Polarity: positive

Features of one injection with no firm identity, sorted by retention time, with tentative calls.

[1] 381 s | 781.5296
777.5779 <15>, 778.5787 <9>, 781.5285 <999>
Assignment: Tentative composition C38H78NaO14+. Another ion of the same compound would help confirm this.

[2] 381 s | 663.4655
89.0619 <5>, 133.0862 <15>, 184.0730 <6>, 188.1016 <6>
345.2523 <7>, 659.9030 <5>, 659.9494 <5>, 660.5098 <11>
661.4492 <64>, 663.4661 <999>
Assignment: The ion is C33H68NaO11+. Another ion of the same compound would help confirm this.

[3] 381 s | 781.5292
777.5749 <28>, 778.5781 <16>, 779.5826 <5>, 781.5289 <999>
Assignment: Tentative composition C38H78NaO14+. Another ion of the same compound would help confirm this.

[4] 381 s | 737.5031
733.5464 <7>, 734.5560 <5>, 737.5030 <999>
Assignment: Tentative composition C36H74NaO13+. This scan alone may not settle the call.

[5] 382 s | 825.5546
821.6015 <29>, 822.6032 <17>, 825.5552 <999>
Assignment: Tentative composition C40H82NaO15+. Another ion of the same compound would help confirm this.

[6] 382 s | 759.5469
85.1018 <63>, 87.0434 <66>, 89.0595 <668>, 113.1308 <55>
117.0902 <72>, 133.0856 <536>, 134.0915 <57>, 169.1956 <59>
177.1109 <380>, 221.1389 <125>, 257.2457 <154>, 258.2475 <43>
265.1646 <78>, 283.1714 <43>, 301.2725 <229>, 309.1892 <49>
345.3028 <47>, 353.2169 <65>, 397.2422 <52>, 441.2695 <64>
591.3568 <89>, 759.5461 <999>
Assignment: Tentatively CCCCCCCCCCCCOCCOCCOCCOCCOCCOCCOCCOCCOCCOCCOCCOCCOCCO or a related isomer (C38H78O14, [M+H]+). Class: Organooxygen compounds. (p = 0.51).
Peaks: m/z 759.5461 precursor; m/z 591.3568 C26H55O14+ loss of C12H24; m/z 441.2695 C20H41O10+; m/z 397.2422 C18H37O9+; m/z 353.2169 C16H33O8+; m/z 309.1892 C14H29O7+; m/z 301.2725 C18H37O3+; m/z 265.1646 C12H25O6+; m/z 221.1389 C10H21O5+; m/z 177.1109 C8H17O4+; m/z 169.1956 C12H25+; m/z 133.0856 C6H13O3+; m/z 117.0902 C6H13O2+; m/z 89.0595 C4H9O2+; m/z 87.0434 C4H7O2+; m/z 85.1018 C6H13+
Candidates for C38H78O14 [M+H]+, with the chance of each: CCCCCCCCCCCCOCCOCCOCCOCCOCCOCCOCCOCCOCCOCCOCCOCCOCCO: 38%; not listed: 62%

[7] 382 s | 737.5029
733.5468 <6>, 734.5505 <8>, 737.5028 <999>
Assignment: Tentative composition C36H74NaO13+. This scan alone may not settle the call.

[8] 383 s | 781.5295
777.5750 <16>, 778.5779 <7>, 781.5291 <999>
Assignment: Tentative composition C38H78NaO14+. Another ion of the same compound would help confirm this.
